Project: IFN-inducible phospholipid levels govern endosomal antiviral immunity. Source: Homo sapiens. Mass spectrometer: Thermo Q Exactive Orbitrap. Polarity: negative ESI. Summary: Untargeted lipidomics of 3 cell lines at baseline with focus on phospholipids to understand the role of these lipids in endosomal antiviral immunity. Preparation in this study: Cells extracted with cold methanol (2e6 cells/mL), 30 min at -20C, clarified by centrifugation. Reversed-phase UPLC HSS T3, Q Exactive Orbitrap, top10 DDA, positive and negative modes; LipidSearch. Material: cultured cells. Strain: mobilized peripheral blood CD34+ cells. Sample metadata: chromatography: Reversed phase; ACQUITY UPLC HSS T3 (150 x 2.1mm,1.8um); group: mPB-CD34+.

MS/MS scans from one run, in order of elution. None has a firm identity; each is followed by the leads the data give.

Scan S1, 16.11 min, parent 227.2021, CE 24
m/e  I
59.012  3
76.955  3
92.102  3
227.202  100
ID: The ion is C14H27O2-. A better scan would help confirm this.

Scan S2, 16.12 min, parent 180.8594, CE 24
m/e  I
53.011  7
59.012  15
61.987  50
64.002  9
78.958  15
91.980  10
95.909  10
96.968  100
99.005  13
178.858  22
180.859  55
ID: Likely inorganic or metal-containing ion. The spectrum may be mixed.

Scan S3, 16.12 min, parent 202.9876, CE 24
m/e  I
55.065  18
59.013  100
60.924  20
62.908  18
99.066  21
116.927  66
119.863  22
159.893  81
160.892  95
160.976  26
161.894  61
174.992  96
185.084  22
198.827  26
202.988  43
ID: Mass differences fit CO to 174.992, C2H2O to 160.976.

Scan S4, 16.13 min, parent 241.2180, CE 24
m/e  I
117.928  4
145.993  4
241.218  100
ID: Ion formula probably C15H29O2-. A better scan would help confirm this.

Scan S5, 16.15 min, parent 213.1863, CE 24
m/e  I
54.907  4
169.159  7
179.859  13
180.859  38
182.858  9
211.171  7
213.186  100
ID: Likely inorganic or metal-containing ion. A better scan would help confirm this.

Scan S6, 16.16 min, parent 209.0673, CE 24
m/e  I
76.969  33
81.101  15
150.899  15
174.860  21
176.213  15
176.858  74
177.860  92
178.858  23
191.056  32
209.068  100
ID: Likely inorganic or metal-containing ion.

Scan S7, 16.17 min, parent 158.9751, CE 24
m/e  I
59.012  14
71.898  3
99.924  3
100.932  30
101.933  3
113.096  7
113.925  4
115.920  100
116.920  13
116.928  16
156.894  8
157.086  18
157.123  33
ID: Likely inorganic or metal-containing ion.

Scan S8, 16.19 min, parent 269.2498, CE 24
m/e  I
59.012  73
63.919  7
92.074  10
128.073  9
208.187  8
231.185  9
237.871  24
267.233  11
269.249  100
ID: Ion C17H33O2-, likely [M-H]- of C17H34O2; structure open. The spectrum may be mixed.

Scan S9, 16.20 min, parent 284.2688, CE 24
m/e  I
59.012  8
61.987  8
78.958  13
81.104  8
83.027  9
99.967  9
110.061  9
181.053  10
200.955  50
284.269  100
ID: Ion formula probably C18H35O2-. The selected precursor is its M+1 isotope peak.

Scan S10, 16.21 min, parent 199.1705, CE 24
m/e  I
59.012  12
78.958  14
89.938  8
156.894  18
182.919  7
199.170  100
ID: Ion formula probably C12H23O2-.

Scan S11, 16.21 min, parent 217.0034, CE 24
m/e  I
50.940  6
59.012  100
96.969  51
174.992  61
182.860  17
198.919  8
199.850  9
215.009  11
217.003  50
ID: Candidate ion formulas, none certain: C4H11O6P2-, score 0.59. If right, neutral C4H12O6P2, [M-H]-. If C4H11O6P2-: fragments: 174.992 C2H9O5P2-, 59.012 C2H3O2-. Mass differences fit C2H2O to 174.992.

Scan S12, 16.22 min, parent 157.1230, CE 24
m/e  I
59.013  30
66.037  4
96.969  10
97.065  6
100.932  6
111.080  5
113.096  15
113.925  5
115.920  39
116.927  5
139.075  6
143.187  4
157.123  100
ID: Ion formula probably C9H17O2-. A better scan would help confirm this. The spectrum may be mixed.

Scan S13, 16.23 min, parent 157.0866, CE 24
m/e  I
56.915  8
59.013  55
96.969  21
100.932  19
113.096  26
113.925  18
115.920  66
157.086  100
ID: Mass differences fit CO2 to 113.096. The spectrum may be mixed.

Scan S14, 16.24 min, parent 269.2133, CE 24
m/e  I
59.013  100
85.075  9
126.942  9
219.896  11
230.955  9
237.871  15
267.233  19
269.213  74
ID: Candidate ion formulas, none certain: C16H29O3-, score 0.32. The spectrum may be mixed.

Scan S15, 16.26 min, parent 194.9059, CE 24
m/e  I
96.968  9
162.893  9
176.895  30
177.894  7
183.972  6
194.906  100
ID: Likely inorganic or metal-containing ion.
